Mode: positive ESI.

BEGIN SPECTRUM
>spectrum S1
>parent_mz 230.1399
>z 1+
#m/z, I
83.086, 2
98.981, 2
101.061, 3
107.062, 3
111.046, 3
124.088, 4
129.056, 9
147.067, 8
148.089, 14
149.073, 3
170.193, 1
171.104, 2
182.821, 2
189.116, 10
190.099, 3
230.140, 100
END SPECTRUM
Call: Tentative composition C12H16N5+. This spectrum alone may not be enough to confirm it. Eluted at 5.0 min.

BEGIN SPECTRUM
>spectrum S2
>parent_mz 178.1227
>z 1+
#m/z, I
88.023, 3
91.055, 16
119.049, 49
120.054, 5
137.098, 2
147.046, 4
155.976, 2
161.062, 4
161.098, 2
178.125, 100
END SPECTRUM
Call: Mass differences fit C3H9N to 119.049. Candidate ion formulas, none certain: C11H16NO+ (48% of fragment height). The first would be C11H15NO as [M+H]+. Assuming C11H16NO+: fragment formulas: 119.049 C8H7O+, 91.055 C7H7+. Eluted at 5.0 min.

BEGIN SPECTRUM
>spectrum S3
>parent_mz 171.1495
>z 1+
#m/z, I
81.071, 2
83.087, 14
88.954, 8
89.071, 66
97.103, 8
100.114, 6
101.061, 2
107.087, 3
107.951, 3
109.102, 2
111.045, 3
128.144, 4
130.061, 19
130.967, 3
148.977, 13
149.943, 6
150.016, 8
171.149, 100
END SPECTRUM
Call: Likely formula C9H18N2O ([M+H]+, ion C9H19N2O+). Eluted at 5.0 min.

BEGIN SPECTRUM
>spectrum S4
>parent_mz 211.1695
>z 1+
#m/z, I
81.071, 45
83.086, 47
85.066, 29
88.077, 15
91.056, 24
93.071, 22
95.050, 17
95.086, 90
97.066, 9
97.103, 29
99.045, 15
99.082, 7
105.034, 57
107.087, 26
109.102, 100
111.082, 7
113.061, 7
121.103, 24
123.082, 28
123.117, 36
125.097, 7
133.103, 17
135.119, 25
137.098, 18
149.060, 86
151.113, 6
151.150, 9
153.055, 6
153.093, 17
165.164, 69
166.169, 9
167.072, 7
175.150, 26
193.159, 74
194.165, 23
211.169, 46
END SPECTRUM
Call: The ion is C13H23O2+. A better scan would help confirm this. Confidence 0.97. Eluted at 5.0 min.
Peak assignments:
- 83.086: C6H11+
- 85.066: C5H9O+
- 95.050: C6H7O+
- 95.086: C7H11+
- 97.066: C6H9O+
- 97.103: C7H13+
- 99.045: C5H7O2+
- 99.082: C6H11O+
- 109.102: C8H13+
- 111.082: C7H11O+
- 113.061: C6H9O2+ loss of C7H14
- 121.103: C9H13+ loss of C4H10O2
- 123.117: C9H15+ loss of C4H8O2
- 125.097: C8H13O+ loss of C5H10O
- 133.103: C10H13+ loss of C3H10O2
- 151.113: C10H15O+ loss of C3H8O
- 151.150: C11H19+ loss of C2H4O2
- 165.164: C12H21+ loss of CH2O2
- 193.159: C13H21O+ loss of H2O
- 211.169: C13H23O2+ precursor

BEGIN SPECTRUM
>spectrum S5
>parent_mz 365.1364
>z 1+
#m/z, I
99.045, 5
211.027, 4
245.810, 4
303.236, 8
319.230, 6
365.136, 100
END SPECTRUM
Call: Tentative composition C20H22NaO5+. Another ion of the same compound would help confirm this. Eluted at 5.0 min.

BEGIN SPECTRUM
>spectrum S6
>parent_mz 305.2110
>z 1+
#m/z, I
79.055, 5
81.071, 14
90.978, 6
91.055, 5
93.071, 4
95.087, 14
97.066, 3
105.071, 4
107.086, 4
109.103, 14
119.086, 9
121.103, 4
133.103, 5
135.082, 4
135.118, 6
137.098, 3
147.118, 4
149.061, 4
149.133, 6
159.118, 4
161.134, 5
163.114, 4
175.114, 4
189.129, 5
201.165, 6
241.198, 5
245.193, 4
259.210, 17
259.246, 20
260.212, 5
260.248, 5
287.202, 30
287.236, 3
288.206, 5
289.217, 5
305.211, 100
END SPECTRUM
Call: The ion is C19H29O3+. A better scan would help confirm this. Eluted at 5.0 min.

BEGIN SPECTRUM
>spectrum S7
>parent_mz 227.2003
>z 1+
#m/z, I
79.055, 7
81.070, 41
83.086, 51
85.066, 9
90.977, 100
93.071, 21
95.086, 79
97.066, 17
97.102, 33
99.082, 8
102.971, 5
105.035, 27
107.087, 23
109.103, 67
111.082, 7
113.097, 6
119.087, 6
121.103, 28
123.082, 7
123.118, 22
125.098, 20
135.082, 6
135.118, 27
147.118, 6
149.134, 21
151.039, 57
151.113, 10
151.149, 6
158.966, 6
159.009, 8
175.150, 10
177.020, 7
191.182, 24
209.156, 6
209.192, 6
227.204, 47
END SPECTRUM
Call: The ion is C14H27O2+. A better scan would help confirm this. Eluted at 5.1 min.

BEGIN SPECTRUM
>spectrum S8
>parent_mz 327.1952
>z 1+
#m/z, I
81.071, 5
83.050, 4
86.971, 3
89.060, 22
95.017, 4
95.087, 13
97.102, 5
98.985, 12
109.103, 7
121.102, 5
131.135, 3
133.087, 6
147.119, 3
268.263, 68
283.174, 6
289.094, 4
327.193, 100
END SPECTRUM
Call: Fragments with one fitting formula: 133.087 C6H13O3+, 89.060 C4H9O2+. Possible markers: 89.060 (polyethylene glycol unit). Eluted at 5.1 min.

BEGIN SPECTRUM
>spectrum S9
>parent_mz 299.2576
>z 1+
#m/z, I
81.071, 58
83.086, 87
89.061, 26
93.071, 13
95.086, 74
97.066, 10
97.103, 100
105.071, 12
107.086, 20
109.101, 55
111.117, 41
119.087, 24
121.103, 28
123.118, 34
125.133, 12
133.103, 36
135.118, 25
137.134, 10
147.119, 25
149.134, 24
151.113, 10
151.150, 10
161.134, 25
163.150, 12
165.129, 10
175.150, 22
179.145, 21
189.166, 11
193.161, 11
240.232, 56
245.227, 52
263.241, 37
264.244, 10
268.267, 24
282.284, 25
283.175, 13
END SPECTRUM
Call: The ion is C18H35O3+. A better scan would help confirm this. Eluted at 5.1 min.

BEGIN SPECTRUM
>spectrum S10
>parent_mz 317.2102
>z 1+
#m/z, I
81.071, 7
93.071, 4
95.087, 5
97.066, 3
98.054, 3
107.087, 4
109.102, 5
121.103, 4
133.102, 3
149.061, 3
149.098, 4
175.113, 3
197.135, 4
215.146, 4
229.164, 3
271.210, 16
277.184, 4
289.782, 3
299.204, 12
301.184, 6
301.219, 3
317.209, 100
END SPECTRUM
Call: Fragments with one fitting formula: 133.102 C10H13+, 95.087 C7H11+. Eluted at 5.1 min.

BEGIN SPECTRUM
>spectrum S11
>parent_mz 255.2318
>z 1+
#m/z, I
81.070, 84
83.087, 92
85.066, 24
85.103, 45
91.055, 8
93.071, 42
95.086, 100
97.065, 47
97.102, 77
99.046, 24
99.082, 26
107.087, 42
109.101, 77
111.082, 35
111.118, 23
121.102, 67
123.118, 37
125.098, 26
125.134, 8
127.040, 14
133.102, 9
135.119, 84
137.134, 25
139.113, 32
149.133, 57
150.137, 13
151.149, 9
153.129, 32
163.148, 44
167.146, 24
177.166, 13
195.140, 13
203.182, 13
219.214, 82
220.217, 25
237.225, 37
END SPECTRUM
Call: The ion is C16H31O2+. A better scan would help confirm this. Eluted at 5.1 min.

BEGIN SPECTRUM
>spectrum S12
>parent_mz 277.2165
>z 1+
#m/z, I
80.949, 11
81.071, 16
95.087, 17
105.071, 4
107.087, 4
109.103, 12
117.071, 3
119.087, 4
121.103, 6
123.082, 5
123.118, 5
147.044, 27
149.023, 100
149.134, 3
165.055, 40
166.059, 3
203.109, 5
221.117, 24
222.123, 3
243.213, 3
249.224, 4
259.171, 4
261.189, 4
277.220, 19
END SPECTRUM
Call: The ion is C18H29O2+. A better scan would help confirm this. Some main peaks are unassigned, so the spectrum may be mixed. Eluted at 5.1 min.

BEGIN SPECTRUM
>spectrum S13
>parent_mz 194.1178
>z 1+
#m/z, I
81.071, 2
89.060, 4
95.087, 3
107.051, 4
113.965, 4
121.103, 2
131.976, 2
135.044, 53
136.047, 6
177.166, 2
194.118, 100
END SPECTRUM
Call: The ion is C11H16NO2+. A better scan would help confirm this. Confidence 0.97. Eluted at 5.1 min.
Peak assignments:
- 135.044: C8H7O2+ loss of C3H9N
- 194.118: C11H16NO2+ precursor

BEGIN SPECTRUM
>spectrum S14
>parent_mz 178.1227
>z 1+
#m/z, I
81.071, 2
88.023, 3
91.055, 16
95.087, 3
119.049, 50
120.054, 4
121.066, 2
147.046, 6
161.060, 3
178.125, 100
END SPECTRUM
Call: Mass differences fit C3H9N to 119.049. Fragments with one fitting formula: 91.055 C7H7+. Possible markers: 91.055 (benzyl or tropylium). Candidate ion formulas, none certain: C11H16NO+ (42% of fragment height). Eluted at 5.2 min.

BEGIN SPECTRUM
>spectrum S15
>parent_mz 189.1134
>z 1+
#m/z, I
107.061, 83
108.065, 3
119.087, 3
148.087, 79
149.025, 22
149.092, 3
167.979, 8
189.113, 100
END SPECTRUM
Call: Tentative composition C10H13N4+. Possibly formed in the source. Confidence 0.80. Eluted at 5.2 min.
Peak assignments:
- 107.061: C6H7N2+ loss of C4H6N2
- 148.087: C8H10N3+ loss of C2H3N
- 189.113: C10H13N4+ precursor

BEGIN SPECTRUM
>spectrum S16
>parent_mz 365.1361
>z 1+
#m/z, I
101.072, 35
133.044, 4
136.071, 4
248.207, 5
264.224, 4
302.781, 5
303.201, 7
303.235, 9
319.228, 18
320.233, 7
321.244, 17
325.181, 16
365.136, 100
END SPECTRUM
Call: The ion is C20H22NaO5+. A better scan would help confirm this. Eluted at 5.2 min.

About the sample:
Acquired on: Q Exactive
Study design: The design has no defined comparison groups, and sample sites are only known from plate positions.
Sample metadata: run type: blank; method: Q Exactive, data-dependent MS/MS
Title: Wide MS Course Human Habitat Group 1
MassIVE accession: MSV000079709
